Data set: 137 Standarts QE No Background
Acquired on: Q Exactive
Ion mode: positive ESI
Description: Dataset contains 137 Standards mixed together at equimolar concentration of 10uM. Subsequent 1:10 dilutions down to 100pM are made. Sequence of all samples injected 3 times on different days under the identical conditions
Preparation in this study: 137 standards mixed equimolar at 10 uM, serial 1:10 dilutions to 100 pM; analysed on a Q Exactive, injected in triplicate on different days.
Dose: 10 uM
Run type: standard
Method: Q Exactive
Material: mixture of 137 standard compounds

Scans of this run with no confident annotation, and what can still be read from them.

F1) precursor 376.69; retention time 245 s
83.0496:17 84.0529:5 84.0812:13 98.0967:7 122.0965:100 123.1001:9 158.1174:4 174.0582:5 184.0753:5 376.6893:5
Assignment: Small ions: 122.0965 C8H12N+, 98.0967 C6H12N+, 84.0812 C5H10N+, 83.0496 C5H7O+. Formula: undetermined. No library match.

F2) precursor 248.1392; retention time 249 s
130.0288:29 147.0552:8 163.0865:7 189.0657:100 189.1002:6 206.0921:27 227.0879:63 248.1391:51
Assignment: Formula: undetermined. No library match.

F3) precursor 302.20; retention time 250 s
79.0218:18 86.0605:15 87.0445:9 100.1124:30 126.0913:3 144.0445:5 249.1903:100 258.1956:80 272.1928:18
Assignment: Small ions: 100.1124 C6H14N+, 87.0445 C4H7O2+, 86.0605 C4H8NO+. Formula: undetermined. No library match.

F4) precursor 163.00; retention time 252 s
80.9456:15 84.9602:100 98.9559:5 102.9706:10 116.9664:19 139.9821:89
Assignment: Reads as inorganic or metal-containing ion.

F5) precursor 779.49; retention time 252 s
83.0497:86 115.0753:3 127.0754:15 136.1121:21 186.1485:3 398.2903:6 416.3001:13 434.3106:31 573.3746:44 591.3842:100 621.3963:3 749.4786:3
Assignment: Small ions: 136.1121 C9H14N+, 127.0754 C7H11O2+, 83.0497 C5H7O+. Formula: undetermined. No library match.

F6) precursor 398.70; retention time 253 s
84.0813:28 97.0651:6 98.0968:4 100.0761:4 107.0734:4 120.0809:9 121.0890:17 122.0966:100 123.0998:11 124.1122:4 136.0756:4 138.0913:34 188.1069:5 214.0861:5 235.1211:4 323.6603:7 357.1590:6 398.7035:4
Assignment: Small ions: 122.0966 C8H12N+, 120.0809 C8H10N+, 97.0651 C6H9O+, 84.0813 C5H10N+. Often a marker: 84.0813 (lysine or pipecolate immonium); isomers are possible. Formula: undetermined. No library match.

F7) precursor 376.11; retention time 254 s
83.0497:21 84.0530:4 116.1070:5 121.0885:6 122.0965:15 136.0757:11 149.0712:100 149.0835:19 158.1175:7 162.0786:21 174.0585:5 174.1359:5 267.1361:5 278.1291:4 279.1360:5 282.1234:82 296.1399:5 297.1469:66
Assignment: Small ions: 136.0757 C8H10NO+, 122.0965 C8H12N+, 116.1070 C6H14NO+, 83.0497 C5H7O+. Formula: undetermined. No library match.

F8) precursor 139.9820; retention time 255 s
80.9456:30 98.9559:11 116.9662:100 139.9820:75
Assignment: Reads as inorganic or metal-containing ion.

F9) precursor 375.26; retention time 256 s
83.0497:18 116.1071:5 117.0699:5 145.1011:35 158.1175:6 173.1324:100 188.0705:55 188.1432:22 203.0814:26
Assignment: Small ions: 173.1324 C13H17+, 145.1011 C11H13+, 117.0699 C9H9+, 83.0497 C5H7O+. Formula: undetermined. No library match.

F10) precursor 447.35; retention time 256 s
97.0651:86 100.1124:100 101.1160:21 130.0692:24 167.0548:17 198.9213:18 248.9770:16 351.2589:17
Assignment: Small ions: 100.1124 C6H14N+, 97.0651 C6H9O+. Formula: undetermined. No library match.

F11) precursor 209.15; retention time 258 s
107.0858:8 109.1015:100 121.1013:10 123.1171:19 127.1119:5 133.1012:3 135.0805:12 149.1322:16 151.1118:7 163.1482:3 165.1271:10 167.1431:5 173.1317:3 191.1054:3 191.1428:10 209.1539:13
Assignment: Formula: undetermined. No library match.

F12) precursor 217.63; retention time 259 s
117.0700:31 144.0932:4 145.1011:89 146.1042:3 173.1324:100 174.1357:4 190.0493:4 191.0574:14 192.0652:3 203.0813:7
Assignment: Formula: undetermined. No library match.

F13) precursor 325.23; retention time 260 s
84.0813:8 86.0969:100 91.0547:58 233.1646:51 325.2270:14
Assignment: Small ions: 91.0547 C7H7+, 86.0969 C5H12N+, 84.0813 C5H10N+. Often a marker: 91.0547 (benzyl or tropylium), 86.0969 (leucine or isoleucine immonium); isomers are possible. Formula: undetermined. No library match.

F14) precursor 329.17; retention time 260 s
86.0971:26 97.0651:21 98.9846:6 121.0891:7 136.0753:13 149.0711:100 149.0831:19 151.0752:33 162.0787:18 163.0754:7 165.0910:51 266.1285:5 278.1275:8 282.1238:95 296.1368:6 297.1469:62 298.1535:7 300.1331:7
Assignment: Possibly a dimer of the ion at 165.0910. Small ions: 97.0651 C6H9O+, 86.0971 C5H12N+. Often a marker: 86.0971 (leucine or isoleucine immonium); isomers are possible. Formula: undetermined. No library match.

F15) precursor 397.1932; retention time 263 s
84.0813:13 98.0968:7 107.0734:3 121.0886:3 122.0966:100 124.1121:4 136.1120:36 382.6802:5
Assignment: Small ions: 136.1120 C9H14N+, 122.0966 C8H12N+, 98.0968 C6H12N+, 84.0813 C5H10N+. Formula: undetermined. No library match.

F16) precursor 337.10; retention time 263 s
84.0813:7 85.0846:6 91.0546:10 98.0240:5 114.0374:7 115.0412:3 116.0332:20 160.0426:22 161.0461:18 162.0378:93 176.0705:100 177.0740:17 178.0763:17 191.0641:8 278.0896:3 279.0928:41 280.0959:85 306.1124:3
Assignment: Small ions: 98.0240 C4H4NO2+, 91.0546 C7H7+, 84.0813 C5H10N+. Formula: undetermined. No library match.

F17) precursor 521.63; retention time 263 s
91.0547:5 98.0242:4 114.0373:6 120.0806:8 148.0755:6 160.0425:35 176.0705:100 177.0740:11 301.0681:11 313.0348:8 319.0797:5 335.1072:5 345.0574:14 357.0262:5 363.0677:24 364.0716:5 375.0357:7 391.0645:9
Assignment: Small ions: 120.0806 C8H10N+, 91.0547 C7H7+. Formula: undetermined. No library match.

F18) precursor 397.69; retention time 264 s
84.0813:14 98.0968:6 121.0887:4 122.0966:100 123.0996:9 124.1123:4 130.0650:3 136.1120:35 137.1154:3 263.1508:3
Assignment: Small ions: 136.1120 C9H14N+, 122.0966 C8H12N+, 98.0968 C6H12N+, 84.0813 C5H10N+. Formula: undetermined. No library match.

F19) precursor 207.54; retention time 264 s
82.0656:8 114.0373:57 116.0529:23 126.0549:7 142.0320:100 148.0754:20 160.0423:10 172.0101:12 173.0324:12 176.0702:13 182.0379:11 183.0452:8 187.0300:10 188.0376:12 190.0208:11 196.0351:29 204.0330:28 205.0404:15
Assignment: Formula: undetermined. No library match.

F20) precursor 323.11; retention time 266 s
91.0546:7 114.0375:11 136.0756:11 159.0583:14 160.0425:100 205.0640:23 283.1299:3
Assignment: Small ions: 136.0756 C8H10NO+, 91.0546 C7H7+. Formula: undetermined. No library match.

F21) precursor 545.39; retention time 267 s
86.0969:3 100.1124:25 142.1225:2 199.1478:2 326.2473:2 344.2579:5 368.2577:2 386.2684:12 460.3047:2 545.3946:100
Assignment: Small ions: 100.1124 C6H14N+, 86.0969 C5H12N+. Formula: undetermined. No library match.

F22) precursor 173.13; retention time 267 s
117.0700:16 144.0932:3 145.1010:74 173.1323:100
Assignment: Formula: undetermined. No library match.

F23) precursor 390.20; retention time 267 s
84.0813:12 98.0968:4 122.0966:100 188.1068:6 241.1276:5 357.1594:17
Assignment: Small ions: 122.0966 C8H12N+, 84.0813 C5H10N+. Formula: undetermined. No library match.

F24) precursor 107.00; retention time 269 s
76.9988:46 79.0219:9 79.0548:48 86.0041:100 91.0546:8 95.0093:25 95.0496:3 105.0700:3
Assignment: Formula: undetermined. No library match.

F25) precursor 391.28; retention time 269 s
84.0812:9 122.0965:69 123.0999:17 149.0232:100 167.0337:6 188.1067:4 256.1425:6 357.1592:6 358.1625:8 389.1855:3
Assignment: Small ions: 122.0965 C8H12N+, 84.0812 C5H10N+. Formula: undetermined. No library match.
